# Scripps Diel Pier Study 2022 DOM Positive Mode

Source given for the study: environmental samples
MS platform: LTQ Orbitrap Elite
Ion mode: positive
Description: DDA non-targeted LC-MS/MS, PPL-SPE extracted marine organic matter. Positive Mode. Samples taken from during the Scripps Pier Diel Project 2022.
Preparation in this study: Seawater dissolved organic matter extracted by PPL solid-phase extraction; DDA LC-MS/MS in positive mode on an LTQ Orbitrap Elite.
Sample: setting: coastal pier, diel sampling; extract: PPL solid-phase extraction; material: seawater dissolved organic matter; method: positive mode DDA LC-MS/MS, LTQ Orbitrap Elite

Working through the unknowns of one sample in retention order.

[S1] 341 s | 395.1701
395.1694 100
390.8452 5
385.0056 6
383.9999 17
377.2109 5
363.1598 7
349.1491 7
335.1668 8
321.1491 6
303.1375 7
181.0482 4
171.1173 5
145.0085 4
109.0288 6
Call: Tentative composition C20H27O8+. A better scan would help confirm this.

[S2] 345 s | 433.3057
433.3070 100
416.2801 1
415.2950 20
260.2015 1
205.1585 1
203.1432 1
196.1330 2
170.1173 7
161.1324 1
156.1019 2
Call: Candidate ion formulas, none certain: C25H41N2O4+ (score 0.96, explains 60%). If right, neutral C25H40N2O4, [M+H]+. Assuming C25H41N2O4+: fragment formulas: 415.2950 C25H39N2O3+, 205.1585 C14H21O+, 203.1432 C14H19O+, 196.1330 C11H18NO2+, 170.1173 C9H16NO2+, 161.1324 C12H17+, 156.1019 C8H14NO2+. Losses from the precursor: H2O to 415.2950.

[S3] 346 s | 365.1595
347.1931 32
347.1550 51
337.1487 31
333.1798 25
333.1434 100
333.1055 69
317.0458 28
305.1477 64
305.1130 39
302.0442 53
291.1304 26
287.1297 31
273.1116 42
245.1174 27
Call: No confident match or formula.

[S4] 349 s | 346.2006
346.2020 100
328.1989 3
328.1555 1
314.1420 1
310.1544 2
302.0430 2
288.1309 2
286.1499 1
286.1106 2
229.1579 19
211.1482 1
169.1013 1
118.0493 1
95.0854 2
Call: Candidate ion formulas, none certain: C20H28NO4+ (score 0.33, explains 34%). Low-mass fragments fit 118.0493 C4H8NO3+, 95.0854 C7H11+.

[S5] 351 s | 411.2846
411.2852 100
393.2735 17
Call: Tentative composition C22H39N2O5+. (p = 0.83).
Fragment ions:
- m/z 393.2735 C22H37N2O4+ loss of H2O
- m/z 411.2852 C22H39N2O5+ (precursor)

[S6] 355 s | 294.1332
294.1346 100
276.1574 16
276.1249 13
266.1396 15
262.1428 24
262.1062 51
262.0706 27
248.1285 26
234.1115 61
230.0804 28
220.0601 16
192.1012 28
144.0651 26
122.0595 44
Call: C15H20NO5+; most likely C15H19NO5 as [M+H]+. No structure assigned. (p = 0.82).
Fragment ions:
- m/z 122.0595 C7H8NO+ loss of C8H12O4
- m/z 144.0651 C6H10NO3+ loss of C9H10O2
- m/z 192.1012 C11H14NO2+ loss of C4H6O3
- m/z 220.0601 C11H10NO4+ loss of C4H10O
- m/z 230.0804 C13H12NO3+ loss of C2H8O2
- m/z 234.1115 C13H16NO3+ loss of C2H4O2
- m/z 262.1062 C14H16NO4+ loss of CH4O
- m/z 294.1346 C15H20NO5+ (precursor)

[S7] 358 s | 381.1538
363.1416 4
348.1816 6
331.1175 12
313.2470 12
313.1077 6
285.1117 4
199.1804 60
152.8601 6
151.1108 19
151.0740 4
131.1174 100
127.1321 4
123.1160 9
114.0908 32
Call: Low-mass fragments fit 151.1108 C10H15O+, 131.1174 C6H15N2O+, 123.1160 C9H15+, 114.0908 C6H12NO+.

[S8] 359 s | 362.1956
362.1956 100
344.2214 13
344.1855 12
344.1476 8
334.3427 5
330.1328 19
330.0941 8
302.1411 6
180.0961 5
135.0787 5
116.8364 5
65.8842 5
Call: Tentative composition C20H28NO5+.

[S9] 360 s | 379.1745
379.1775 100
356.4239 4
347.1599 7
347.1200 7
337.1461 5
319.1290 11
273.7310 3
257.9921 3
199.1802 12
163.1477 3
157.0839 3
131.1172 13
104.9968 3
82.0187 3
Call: Low-mass fragments fit 163.1477 C12H19+, 131.1172 C6H15N2O+.

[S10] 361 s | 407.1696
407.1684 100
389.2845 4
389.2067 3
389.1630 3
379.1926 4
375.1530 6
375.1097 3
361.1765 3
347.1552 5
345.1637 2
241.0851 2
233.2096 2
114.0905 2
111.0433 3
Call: Tentative composition C21H27O8+. The call may need more than this one scan.

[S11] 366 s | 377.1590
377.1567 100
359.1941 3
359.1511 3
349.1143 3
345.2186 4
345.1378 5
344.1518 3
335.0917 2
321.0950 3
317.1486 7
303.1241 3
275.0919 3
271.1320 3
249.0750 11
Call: Tentative composition C20H25O7+.

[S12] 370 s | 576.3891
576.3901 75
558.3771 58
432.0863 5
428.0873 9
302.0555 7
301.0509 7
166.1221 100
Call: Tentative composition C33H54NO7+. (p = 0.76).
Fragment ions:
- m/z 166.1221 C10H16NO+
- m/z 558.3771 C33H52NO6+ loss of H2O
- m/z 576.3901 C33H54NO7+ (precursor)

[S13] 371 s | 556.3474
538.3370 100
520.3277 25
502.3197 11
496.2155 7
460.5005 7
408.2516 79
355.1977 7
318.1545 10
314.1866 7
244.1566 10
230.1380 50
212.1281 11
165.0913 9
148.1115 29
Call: Low-mass fragments fit 148.1115 C10H14N+.

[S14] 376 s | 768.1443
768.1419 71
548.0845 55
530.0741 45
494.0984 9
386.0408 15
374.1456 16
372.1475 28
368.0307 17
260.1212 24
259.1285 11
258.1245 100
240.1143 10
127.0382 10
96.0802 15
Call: Low-mass fragments fit 127.0382 C6H7O3+, 96.0802 C6H10N+.

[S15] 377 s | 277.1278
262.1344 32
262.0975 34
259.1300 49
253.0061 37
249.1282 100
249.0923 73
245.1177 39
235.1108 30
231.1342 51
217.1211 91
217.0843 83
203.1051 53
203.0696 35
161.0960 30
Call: Tentative composition C12H21O7+. The call may need more than this one scan.

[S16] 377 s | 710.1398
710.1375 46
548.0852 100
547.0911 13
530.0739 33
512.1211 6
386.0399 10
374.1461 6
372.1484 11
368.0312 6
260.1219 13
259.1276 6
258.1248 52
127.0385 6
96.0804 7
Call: Losses from the precursor: C6H10O5 to 548.0852, C6H12O6 to 530.0739. Low-mass fragments fit 127.0385 C6H7O3+, 96.0804 C6H10N+.

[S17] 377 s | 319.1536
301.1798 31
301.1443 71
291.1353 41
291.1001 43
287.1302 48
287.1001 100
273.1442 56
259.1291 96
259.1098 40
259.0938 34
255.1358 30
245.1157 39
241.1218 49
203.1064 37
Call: Tentative composition C18H23O5+. The call may need more than this one scan.

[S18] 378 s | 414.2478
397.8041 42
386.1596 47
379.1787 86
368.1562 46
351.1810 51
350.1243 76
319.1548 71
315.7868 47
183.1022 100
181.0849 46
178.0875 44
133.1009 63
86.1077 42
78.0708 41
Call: Tentative composition C21H36NO7+. A better scan would help confirm this.

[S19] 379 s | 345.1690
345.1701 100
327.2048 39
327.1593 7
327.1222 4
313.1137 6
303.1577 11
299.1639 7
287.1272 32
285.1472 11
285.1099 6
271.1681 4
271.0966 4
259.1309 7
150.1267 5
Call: C20H25O5+; most likely C20H24O5 as [M+H]+. No structure assigned. (p = 0.77).
Fragment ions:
- m/z 259.1309 C16H19O3+ loss of C4H6O2
- m/z 271.1681 C18H23O2+ loss of C2H2O3
- m/z 285.1472 C18H21O3+ loss of C2H4O2
- m/z 287.1272 C17H19O4+ loss of C3H6O
- m/z 299.1639 C19H23O3+ loss of CH2O2
- m/z 303.1577 C18H23O4+ loss of C2H2O
- m/z 345.1701 C20H25O5+ (precursor)

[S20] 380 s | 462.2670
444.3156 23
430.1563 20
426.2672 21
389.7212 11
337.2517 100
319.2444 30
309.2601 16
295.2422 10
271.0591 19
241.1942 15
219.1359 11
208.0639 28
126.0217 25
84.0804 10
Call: Tentative composition C26H40NO4S+. (p = 0.73).
Fragment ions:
- m/z 84.0804 C5H10N+
- m/z 126.0217 C2H8NO3S+
- m/z 208.0639 C7H14NO4S+
- m/z 241.1942 C18H25+
- m/z 309.2601 C20H37S+ loss of C6H3NO4
- m/z 319.2444 C21H35S+ loss of C5H5NO4
- m/z 337.2517 C24H33O+ loss of C2H7NO3S

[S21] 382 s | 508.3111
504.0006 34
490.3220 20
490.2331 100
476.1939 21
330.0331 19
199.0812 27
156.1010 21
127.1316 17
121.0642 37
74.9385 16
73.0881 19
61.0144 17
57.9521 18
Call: Tentative composition C24H46NO10+. A better scan would help confirm this.

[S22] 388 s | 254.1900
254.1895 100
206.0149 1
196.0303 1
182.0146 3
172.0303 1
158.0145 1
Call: Probably not a sample metabolite as such: calcium adduct ion, CaC12H28N3+. (p = 0.61)

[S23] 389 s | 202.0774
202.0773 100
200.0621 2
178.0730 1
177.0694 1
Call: Probably not a sample metabolite as such: calcium adduct ion, CaC10H14N2+. (p = 0.77)

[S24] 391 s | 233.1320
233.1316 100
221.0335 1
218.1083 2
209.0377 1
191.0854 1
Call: Tentative composition C18H17+. (p = 0.89).
Fragment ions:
- m/z 191.0854 C15H11+ loss of C3H6
- m/z 218.1083 C17H14+•
- m/z 233.1316 C18H17+ (precursor)

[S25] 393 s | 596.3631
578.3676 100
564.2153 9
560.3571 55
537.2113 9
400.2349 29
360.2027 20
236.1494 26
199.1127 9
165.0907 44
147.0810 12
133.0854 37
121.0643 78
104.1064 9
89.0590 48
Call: The ion is C28H54NO12+. A better scan would help confirm this.

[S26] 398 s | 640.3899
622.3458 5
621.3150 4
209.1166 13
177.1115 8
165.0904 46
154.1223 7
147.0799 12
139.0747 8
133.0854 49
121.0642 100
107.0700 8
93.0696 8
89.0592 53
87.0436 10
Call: Likely OCCOCCOCCOCCOCCOCCOCCOCCOCCOCCOCCOCCOc1ccccc1 (C30H54O13, [M+NH4]+). Class: Phenol ethers. (p = 0.73).
Ranked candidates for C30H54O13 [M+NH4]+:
- OCCOCCOCCOCCOCCOCCOCCOCCOCCOCCOCCOCCOc1ccccc1 73%
- other 27%
Fragment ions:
- m/z 87.0436 C4H7O2+
- m/z 89.0592 C4H9O2+ (piece *CCOCCO)
- m/z 93.0696 C7H9+
- m/z 107.0700 C4H11O3+ (piece *OCCOCCO)
- m/z 121.0642 C8H9O+ (piece *CCOc1ccccc1)
- m/z 133.0854 C6H13O3+ (piece *CCOCCOCCO)
- m/z 139.0747 C8H11O2+ (piece *OCCOc1ccccc1)
- m/z 147.0799 C10H11O+
- m/z 154.1223 C9H16NO+
- m/z 165.0904 C10H13O2+ (piece *CCOCCOc1ccccc1)
- m/z 177.1115 C8H17O4+ (piece *CCOCCOCCOCCO)
- m/z 209.1166 C12H17O3+ (piece *CCOCCOCCOc1ccccc1)

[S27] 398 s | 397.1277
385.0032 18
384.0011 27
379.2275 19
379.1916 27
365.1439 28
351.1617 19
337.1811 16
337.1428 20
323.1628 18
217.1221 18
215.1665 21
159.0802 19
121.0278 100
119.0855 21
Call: Tentative composition C22H21O7+.

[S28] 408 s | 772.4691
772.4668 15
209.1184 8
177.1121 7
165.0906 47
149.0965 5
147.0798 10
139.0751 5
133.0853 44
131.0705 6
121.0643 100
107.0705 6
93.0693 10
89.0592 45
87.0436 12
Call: Likely OCCOCCOCCOCCOCCOCCOCCOCCOCCOCCOCCOCCOCCOCCOCCOc1ccccc1 (C36H66O16, [M+NH4]+). Class: Phenol ethers. (p = 0.71).
Ranked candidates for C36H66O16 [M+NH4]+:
- OCCOCCOCCOCCOCCOCCOCCOCCOCCOCCOCCOCCOCCOCCOCCOc1ccccc1 71%
- other 29%
Fragment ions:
- m/z 87.0436 C4H7O2+
- m/z 89.0592 C4H9O2+ (piece *CCOCCO)
- m/z 93.0693 C7H9+
- m/z 107.0705 C4H11O3+ (piece *OCCOCCO)
- m/z 121.0643 C8H9O+ (piece *CCOc1ccccc1)
- m/z 131.0705 C6H11O3+
- m/z 133.0853 C6H13O3+ (piece *CCOCCOCCO)
- m/z 139.0751 C8H11O2+ (piece *OCCOc1ccccc1)
- m/z 147.0798 C10H11O+
- m/z 149.0965 C10H13O+
- m/z 165.0906 C10H13O2+ (piece *CCOCCOc1ccccc1)
- m/z 177.1121 C8H17O4+ (piece *CCOCCOCCOCCO)
- m/z 772.4668 C36H70NO16+ (precursor)

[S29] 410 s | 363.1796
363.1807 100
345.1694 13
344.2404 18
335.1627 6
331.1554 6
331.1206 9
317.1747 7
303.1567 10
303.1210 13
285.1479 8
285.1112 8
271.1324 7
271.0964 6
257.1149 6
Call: C20H27O6+; most likely C20H26O6 as [M+H]+. No structure assigned.
